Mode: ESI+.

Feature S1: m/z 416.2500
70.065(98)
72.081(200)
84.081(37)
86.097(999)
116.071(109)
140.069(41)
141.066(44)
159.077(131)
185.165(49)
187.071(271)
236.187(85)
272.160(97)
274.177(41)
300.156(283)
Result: Best ion formula, uncertain: C18H34N5O6+. Estimated probability 0.66. Eluted at 1.5 min.
Annotated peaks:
- 70.065 C4H8N+
- 72.081 C4H10N+
- 86.097 C5H12N+
- 116.071 C5H10NO2+
- 141.066 C6H9N2O2+
- 159.077 C6H11N2O3+
- 185.165 C10H21N2O+
- 187.071 C7H11N2O4+
- 236.187 C12H22N5+
- 272.160 C12H22N3O4+
- 274.177 C12H24N3O4+
- 300.156 C13H22N3O5+

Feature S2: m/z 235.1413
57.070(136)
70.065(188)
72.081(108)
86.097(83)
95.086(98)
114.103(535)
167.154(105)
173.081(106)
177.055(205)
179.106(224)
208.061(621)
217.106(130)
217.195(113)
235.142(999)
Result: Small ions: 167.154 C10H19N2+, 95.086 C7H11+, 86.097 C5H12N+, 72.081 C4H10N+, 70.065 C4H8N+, 57.070 C4H9+. Often a marker: 70.065 (proline immonium); isomers are possible. No confident formula. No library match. Eluted at 1.4 min.

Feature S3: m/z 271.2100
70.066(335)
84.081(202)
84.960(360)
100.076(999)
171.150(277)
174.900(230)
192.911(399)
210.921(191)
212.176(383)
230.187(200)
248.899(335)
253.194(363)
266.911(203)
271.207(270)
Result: Small ions: 70.066 C4H8N+. Often a marker: 70.066 (proline immonium); isomers are possible. No confident formula. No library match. Eluted at 1.4 min.

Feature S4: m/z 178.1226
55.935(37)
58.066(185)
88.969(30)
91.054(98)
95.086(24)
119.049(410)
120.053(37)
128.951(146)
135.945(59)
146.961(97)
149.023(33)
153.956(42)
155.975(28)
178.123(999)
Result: Tentatively trimethyl(phenacyl)azanium, C[N+](C)(C)CC(=O)c1ccccc1 (C11H16NO, [M]+). Estimated probability 0.61. Eluted at 1.3 min.
Chance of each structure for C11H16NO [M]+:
- trimethyl(phenacyl)azanium, C[N+](C)(C)CC(=O)c1ccccc1 0.61
- not listed 0.39
Annotated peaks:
- 58.066 C3H8N+
- 91.054 C7H7+ (loss of C4H9NO)
- 95.086 C7H11+ (loss of C4H5NO)
- 119.049 C8H7O+ (loss of C3H9N)
- 178.123 C11H16NO+ precursor

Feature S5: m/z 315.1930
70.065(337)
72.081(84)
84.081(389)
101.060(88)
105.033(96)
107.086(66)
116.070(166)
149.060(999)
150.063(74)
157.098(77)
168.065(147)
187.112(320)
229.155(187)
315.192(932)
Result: Small ions: 116.070 C5H10NO2+, 107.086 C8H11+, 84.081 C5H10N+, 72.081 C4H10N+, 70.065 C4H8N+. Often a marker: 84.081 (lysine or pipecolate immonium), 70.065 (proline immonium); isomers are possible. Ranked ion formulas (unconfirmed): C15H27N2O5+ (score 0.11, explains 97%). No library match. Eluted at 1.4 min.

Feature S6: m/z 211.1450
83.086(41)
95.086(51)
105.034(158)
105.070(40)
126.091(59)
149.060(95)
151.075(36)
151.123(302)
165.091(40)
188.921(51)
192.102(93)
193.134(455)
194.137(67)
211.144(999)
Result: Best ion formula, uncertain: C11H19N2O2+. A better scan would help confirm this. Estimated probability 0.61. Eluted at 1.3 min.
Annotated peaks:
- 83.086 C6H11+
- 95.086 C7H11+
- 105.034 C7H5O+
- 105.070 C8H9+
- 126.091 C7H12NO+ (loss of C4H7NO)
- 151.075 C9H11O2+ (loss of C2H8N2)
- 151.123 C9H15N2+ (loss of C2H4O2)
- 165.091 C10H13O2+ (loss of CH6N2)
- 193.134 C11H17N2O+ (loss of H2O)
- 211.144 C11H19N2O2+ precursor

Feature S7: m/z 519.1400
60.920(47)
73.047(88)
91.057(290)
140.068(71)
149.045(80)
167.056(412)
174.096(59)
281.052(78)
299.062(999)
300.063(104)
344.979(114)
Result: Likely siloxane background ion. Estimated probability 0.95. Eluted at 1.4 min.

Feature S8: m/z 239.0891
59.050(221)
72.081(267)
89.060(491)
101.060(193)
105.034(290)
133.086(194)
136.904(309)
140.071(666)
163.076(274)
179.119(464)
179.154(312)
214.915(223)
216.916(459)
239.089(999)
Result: Small ions: 89.060 C4H9O2+, 72.081 C4H10N+, 59.050 C3H7O+. Often a marker: 89.060 (polyethylene glycol unit); isomers are possible. No confident formula. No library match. Eluted at 1.4 min.

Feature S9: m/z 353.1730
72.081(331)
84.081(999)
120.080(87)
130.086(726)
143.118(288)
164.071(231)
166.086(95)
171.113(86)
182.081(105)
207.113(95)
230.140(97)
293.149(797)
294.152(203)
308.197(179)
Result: Small ions: 120.080 C8H10N+, 84.081 C5H10N+, 72.081 C4H10N+. Often a marker: 84.081 (lysine or pipecolate immonium); isomers are possible. No confident formula. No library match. Eluted at 1.5 min.

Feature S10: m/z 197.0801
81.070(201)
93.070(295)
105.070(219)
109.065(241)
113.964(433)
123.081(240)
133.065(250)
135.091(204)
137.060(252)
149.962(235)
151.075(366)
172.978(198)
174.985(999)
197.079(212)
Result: Neutral losses: CH2O2 to 151.075, C2H4O2 to 137.060, CH2O2 + H2O to 133.065, C2H2O3 to 123.081. Small ions: 105.070 C8H9+, 93.070 C7H9+, 81.070 C6H9+. No confident formula. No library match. Eluted at 1.4 min.

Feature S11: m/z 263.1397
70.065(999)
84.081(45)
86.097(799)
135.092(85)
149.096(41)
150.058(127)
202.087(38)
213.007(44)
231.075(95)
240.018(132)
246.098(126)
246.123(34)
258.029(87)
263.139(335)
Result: C14H19N2O3+; most likely C14H18N2O3 as [M+H]+. No structure assigned. Estimated probability 0.73. Eluted at 1.4 min.
Annotated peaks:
- 70.065 C4H8N+
- 84.081 C5H10N+
- 86.097 C5H12N+
- 135.092 C8H11N2+
- 149.096 C10H13O+
- 263.139 C14H19N2O3+ precursor

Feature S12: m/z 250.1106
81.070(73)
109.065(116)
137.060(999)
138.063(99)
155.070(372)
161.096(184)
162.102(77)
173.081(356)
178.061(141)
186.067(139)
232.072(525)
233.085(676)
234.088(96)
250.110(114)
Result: C10H20NO4S+; most likely C10H16O4S as [M+NH4]+. No structure assigned. Estimated probability 0.81. Eluted at 1.4 min.
Annotated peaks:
- 81.070 C6H9+
- 109.065 C7H9O+
- 137.060 C8H9O2+
- 155.070 C8H11O3+ (loss of C2H9NOS)
- 173.081 C8H13O4+ (loss of C2H7NS)
- 233.085 C10H17O4S+ (loss of NH3)
- 250.110 C10H20NO4S+ precursor

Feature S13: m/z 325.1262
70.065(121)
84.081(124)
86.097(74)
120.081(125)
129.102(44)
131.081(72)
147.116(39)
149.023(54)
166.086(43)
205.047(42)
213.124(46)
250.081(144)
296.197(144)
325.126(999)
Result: Small ions: 120.081 C8H10N+, 86.097 C5H12N+, 84.081 C5H10N+, 70.065 C4H8N+. Often a marker: 120.081 (phenylalanine immonium), 86.097 (leucine or isoleucine immonium), 84.081 (lysine or pipecolate immonium); isomers are possible. No confident formula. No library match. Eluted at 1.5 min.

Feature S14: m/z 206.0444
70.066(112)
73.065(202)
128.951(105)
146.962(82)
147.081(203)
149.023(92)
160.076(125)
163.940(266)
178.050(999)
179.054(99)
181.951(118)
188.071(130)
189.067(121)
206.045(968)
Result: Best ion formula, uncertain: C10H8NO4+. A better scan would help confirm this. Eluted at 1.4 min.

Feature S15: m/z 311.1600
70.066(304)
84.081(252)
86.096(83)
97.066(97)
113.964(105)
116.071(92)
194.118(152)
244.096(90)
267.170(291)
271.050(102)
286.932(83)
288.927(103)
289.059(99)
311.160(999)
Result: C15H23N2O5+; most likely C15H22N2O5 as [M+H]+. No structure assigned. A better scan would help confirm this. Estimated probability 0.72. Eluted at 1.3 min.
Annotated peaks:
- 70.066 C4H8N+
- 84.081 C5H10N+
- 86.096 C5H12N+
- 97.066 C6H9O+
- 116.071 C5H10NO2+
- 194.118 C11H16NO2+
- 244.096 C14H14NO3+ (loss of CH9NO2)
- 267.170 C14H23N2O3+ (loss of CO2)
- 311.160 C15H23N2O5+ precursor

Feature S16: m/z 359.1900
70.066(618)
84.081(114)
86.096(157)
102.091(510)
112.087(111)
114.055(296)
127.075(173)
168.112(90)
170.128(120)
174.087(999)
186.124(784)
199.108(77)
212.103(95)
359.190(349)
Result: Small ions: 114.055 C5H8NO2+, 86.096 C5H12N+, 84.081 C5H10N+, 70.066 C4H8N+. Often a marker: 86.096 (leucine or isoleucine immonium), 70.066 (proline immonium); isomers are possible. No confident formula. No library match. Eluted at 1.3 min.

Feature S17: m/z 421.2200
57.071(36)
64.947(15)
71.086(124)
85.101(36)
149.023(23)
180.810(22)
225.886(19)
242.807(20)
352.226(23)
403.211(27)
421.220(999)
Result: Neutral losses: H2O to 403.211. Ranked ion formulas (unconfirmed): C23H33O7+ (score 0.73, explains 69%); C21H34NaO7+ (score 0.24, explains 69%). Top candidate: [M+H]+ of C23H32O7. Assuming C23H33O7+: main product ions: 403.211 C23H31O6+, 149.023 C8H5O3+, 85.101 C6H13+, 71.086 C5H11+, 57.071 C4H9+. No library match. Eluted at 1.3 min.

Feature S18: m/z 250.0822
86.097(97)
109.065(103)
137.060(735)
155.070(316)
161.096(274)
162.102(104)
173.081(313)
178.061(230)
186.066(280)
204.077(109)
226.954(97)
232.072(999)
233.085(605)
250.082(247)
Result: C11H12N3O4+; most likely C11H11N3O4 as [M+H]+. No structure assigned. Estimated probability 0.71. Eluted at 1.4 min.
Annotated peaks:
- 109.065 C7H9O+
- 137.060 C8H9O2+
- 155.070 C8H11O3+ (loss of C3HN3O)
- 178.061 C8H8N3O2+ (loss of C3H4O2)
- 186.066 C10H8N3O+ (loss of CH2O2 + H2O)
- 204.077 C10H10N3O2+ (loss of CH2O2)
- 232.072 C11H10N3O3+ (loss of H2O)
- 250.082 C11H12N3O4+ precursor

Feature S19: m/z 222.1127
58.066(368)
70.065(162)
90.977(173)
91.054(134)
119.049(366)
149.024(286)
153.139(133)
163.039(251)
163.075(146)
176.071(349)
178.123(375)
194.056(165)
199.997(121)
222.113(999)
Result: C12H16NO3+; most likely C12H15NO3 as [M+H]+. No structure assigned. Estimated probability 0.75. Eluted at 1.5 min.
Annotated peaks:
- 58.066 C3H8N+
- 70.065 C4H8N+
- 91.054 C7H7+
- 119.049 C8H7O+
- 149.024 C8H5O3+ (loss of C4H11N)
- 163.039 C9H7O3+ (loss of C3H9N)
- 163.075 C10H11O2+ (loss of C2H5NO)
- 176.071 C10H10NO2+ (loss of C2H6O)
- 178.123 C11H16NO+ (loss of CO2)
- 222.113 C12H16NO3+ precursor

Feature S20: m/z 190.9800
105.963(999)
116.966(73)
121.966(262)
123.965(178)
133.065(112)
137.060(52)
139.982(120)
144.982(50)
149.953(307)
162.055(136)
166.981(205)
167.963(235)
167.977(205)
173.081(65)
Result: Likely inorganic or metal-containing ion. Estimated probability 0.80. Eluted at 1.4 min.

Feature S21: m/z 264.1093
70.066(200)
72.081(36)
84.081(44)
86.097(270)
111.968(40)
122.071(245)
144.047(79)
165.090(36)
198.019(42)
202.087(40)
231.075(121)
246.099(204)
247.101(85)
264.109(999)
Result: Best ion formula, uncertain: C11H14N5O3+. A better scan would help confirm this. Estimated probability 0.65. Eluted at 1.4 min.
Annotated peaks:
- 70.066 C4H8N+
- 72.081 C4H10N+
- 84.081 C5H10N+
- 122.071 C6H8N3+
- 246.099 C11H12N5O2+ (loss of H2O)
- 264.109 C11H14N5O3+ precursor

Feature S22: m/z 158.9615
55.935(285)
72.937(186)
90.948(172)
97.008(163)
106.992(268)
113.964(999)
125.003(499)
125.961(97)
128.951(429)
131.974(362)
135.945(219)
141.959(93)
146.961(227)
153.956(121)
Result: Likely inorganic or metal-containing ion. Estimated probability 0.80. Eluted at 1.5 min.

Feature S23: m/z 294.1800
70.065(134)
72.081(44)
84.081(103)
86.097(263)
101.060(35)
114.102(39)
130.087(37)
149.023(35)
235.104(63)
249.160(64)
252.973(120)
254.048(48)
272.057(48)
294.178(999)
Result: C13H25N3NaO3+; most likely C13H25N3O3 as [M+Na]+. No structure assigned. This ion alone may not settle the call. Estimated probability 0.78. Eluted at 1.3 min.
Annotated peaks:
- 70.065 C4H8N+
- 72.081 C4H10N+
- 84.081 C5H10N+
- 86.097 C5H12N+
- 101.060 C5H9O2+
- 114.102 C5H12N3+
- 130.087 C6H12NO2+
- 149.023 C8H5O3+
- 235.104 C10H16N2NaO3+ (loss of C3H9N)
- 294.178 C13H25N3NaO3+ precursor

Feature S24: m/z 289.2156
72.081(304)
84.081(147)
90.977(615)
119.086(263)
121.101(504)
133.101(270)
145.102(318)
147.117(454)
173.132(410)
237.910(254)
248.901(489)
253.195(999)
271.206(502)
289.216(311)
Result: Neutral losses: H2O to 271.206, 2 H2O to 253.195. Small ions: 173.132 C13H17+, 147.117 C11H15+, 145.102 C11H13+, 119.086 C9H11+, 84.081 C5H10N+, 72.081 C4H10N+. No confident formula. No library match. Eluted at 1.4 min.

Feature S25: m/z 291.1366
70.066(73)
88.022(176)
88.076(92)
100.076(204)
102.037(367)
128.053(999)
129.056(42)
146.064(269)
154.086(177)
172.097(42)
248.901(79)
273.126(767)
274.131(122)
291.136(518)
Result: Neutral losses: H2O to 273.126. Ranked ion formulas (unconfirmed): C12H23N2O4S+ (score 0.55, explains 86%). Top candidate: [M+H]+ of C12H22N2O4S. Assuming C12H23N2O4S+: assigned ions: 273.126 C12H21N2O3S+, 172.097 C8H14NO3+, 154.086 C8H12NO2+, 146.064 C6H12NOS+, 128.053 C6H10NS+, 102.037 C4H8NS+, 100.076 C5H10NO+, 88.076 C4H10NO+, 88.022 C3H6NS+, 70.066 C4H8N+. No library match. Eluted at 1.4 min.

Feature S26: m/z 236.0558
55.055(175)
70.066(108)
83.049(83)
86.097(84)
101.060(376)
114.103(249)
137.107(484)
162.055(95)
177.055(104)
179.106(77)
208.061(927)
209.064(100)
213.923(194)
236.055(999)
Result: C11H10NO5+; most likely C11H9NO5 as [M+H]+. No structure assigned. Eluted at 1.5 min.

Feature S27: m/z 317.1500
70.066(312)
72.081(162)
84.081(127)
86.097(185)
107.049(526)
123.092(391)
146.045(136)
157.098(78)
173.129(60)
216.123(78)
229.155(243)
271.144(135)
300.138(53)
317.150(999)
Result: Neutral losses: CH2O2 to 271.144. Ranked ion formulas (unconfirmed): C17H21N2O4+ (score 0.89, explains 94%). Top candidate: [M+H]+ of C17H20N2O4. Assuming C17H21N2O4+: fragments: 271.144 C16H19N2O2+, 157.098 C7H13N2O2+, 146.045 C5H8NO4+, 123.092 C7H11N2+, 107.049 C7H7O+, 86.097 C5H12N+, 84.081 C5H10N+, 72.081 C4H10N+, 70.066 C4H8N+. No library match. Eluted at 1.5 min.

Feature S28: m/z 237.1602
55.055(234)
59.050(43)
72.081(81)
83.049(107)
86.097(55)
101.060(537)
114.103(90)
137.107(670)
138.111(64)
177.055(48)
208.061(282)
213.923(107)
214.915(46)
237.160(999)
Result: The ion is C13H21N2O2+. A better scan would help confirm this. Estimated probability 0.95. Eluted at 1.5 min.
Annotated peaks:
- 55.055 C4H7+
- 59.050 C3H7O+
- 72.081 C4H10N+
- 83.049 C5H7O+
- 86.097 C5H12N+
- 101.060 C5H9O2+
- 137.107 C8H13N2+
- 237.160 C13H21N2O2+ precursor

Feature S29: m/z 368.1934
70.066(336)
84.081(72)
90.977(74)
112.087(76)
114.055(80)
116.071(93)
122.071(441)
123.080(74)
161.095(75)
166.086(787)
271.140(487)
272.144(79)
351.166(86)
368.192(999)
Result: Best ion formula, uncertain: C16H26N5O5+. This ion alone may not settle the call. Estimated probability 0.65. Eluted at 1.4 min.
Annotated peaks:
- 70.066 C4H8N+
- 84.081 C5H10N+
- 112.087 C5H10N3+
- 114.055 C5H8NO2+
- 116.071 C5H10NO2+
- 122.071 C6H8N3+
- 123.080 C8H11O+
- 161.095 C11H13O+
- 166.086 C9H12NO2+
- 271.140 C11H19N4O4+ (loss of C5H7NO)
- 351.166 C16H23N4O5+ (loss of NH3)
- 368.192 C16H26N5O5+ precursor

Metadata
Organism or sample type: Rattus norvegicus
Mass spectrometer: Q Exactive
Run details: material: feces
Data set: ONR RatStudy
Keywords: Sleep Deprivation
Repository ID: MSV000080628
